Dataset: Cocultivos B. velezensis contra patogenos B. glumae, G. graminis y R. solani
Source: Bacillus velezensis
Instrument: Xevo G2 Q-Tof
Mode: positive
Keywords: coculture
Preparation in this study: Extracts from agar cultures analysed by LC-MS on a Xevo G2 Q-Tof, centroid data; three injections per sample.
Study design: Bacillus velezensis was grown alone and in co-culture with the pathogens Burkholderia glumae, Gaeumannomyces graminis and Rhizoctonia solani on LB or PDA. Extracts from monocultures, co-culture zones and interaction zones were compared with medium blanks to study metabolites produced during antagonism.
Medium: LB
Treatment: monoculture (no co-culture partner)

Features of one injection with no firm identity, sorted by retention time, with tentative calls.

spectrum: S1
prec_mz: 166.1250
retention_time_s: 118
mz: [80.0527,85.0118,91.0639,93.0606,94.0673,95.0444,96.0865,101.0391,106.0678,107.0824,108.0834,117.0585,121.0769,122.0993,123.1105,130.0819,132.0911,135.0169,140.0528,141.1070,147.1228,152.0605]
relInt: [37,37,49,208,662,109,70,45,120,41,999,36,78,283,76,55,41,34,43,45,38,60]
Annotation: Best ion formula, uncertain: C10H16NO+. Some main peaks are unassigned, so the spectrum may be mixed.

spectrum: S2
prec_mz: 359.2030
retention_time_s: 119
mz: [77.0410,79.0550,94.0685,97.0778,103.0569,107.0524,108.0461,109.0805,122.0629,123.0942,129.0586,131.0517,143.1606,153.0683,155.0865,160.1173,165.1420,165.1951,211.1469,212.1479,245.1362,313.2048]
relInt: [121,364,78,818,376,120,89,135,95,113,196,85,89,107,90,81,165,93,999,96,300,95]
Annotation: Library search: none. No formula scored well. Small ions: 155.0865 C12H11+, 79.0550 C6H7+.

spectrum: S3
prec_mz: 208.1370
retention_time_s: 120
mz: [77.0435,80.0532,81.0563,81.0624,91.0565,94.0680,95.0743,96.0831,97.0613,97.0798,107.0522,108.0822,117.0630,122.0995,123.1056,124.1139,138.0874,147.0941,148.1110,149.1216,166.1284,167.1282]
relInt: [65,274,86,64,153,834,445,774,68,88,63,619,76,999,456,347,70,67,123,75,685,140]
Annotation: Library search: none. No formula scored well.

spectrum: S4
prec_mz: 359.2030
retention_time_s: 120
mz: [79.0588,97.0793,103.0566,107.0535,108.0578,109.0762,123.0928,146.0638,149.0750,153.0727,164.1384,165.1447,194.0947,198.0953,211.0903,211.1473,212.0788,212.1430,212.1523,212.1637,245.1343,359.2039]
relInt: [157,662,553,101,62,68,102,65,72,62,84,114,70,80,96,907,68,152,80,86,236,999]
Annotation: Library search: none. No formula scored well. Small ions: 123.0928 C7H11N2+, 109.0762 C6H9N2+.

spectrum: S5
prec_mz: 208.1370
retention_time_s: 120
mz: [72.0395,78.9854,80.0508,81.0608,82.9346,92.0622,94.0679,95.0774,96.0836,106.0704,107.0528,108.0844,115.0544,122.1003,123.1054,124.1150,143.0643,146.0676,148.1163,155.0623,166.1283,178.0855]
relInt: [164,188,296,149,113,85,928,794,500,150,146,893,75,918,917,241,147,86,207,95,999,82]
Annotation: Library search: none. No formula scored well. Mass differences fit C2H4O2 to 148.1163.

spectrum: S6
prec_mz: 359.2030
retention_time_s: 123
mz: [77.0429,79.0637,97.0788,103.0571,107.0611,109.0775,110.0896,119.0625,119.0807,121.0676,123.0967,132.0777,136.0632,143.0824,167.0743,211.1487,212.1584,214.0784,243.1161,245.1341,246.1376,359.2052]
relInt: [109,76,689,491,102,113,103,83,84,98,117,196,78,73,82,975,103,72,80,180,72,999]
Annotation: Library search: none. No formula scored well. Small ions: 143.0824 C6H11N2O2+, 109.0775 C6H9N2+, 107.0611 C6H7N2+.

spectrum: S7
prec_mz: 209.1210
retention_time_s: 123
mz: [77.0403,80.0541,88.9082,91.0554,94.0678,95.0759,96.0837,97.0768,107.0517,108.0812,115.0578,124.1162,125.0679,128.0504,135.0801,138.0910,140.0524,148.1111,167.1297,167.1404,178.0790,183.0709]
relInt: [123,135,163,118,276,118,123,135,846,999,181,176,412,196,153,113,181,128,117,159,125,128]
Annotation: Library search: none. No formula scored well. Mass differences fit CH5N to 178.0790.

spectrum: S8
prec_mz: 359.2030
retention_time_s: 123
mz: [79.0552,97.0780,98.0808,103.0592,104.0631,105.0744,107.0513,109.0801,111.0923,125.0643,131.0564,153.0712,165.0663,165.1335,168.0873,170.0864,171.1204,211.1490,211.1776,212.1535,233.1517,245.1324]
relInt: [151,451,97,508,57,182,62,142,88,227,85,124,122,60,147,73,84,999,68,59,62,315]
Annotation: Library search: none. No formula scored well. Small ions: 111.0923 C6H11N2+, 79.0552 C6H7+.

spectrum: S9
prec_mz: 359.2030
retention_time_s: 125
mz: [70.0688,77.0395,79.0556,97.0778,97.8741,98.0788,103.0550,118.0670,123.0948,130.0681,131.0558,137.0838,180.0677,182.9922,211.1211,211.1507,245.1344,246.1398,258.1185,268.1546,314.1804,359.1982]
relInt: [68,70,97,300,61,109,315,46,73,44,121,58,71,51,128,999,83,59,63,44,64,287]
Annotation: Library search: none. No formula scored well. Small ions: 103.0550 C8H7+, 77.0395 C6H5+.

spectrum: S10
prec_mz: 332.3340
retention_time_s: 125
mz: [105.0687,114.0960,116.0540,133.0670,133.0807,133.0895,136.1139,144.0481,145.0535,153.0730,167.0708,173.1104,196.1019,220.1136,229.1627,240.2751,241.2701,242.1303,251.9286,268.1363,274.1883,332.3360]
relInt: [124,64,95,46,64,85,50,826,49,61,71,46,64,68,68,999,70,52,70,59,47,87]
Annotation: Best ion formula, uncertain: C23H42N+. Some main peaks are unassigned, so the spectrum may be mixed.

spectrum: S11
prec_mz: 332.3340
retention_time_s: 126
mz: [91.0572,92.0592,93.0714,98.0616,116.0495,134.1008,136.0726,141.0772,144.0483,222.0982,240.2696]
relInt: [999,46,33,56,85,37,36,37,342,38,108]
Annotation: The ion is C23H42N+. Some main peaks are unassigned, so the spectrum may be mixed.

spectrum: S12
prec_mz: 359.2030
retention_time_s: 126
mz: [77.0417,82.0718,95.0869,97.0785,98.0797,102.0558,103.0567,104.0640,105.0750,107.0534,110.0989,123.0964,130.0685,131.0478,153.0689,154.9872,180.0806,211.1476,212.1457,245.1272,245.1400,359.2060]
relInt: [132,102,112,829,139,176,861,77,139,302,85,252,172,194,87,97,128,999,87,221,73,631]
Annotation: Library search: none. No formula scored well. Small ions: 102.0558 C4H8NO2+, 95.0869 C7H11+.

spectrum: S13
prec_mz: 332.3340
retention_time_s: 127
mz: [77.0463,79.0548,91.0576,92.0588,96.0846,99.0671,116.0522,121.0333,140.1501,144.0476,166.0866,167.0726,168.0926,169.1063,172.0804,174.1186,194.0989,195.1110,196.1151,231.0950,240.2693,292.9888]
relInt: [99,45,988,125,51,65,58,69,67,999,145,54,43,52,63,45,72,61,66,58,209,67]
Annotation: Best ion formula, uncertain: C23H42N+. Some main peaks are unassigned, so the spectrum may be mixed.

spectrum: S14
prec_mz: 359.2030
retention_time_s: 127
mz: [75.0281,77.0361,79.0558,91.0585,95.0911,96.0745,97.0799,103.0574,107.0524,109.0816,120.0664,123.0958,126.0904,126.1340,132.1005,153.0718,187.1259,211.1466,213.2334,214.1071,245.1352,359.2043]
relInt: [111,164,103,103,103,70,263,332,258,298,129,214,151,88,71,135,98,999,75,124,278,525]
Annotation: Best ion formula, uncertain: C17H31N2O4S+.

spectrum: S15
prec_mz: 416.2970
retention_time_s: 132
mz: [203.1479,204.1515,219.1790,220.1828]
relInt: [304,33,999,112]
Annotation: Best ion formula, uncertain: C29H38NO+. Some main peaks are unassigned, so the spectrum may be mixed.
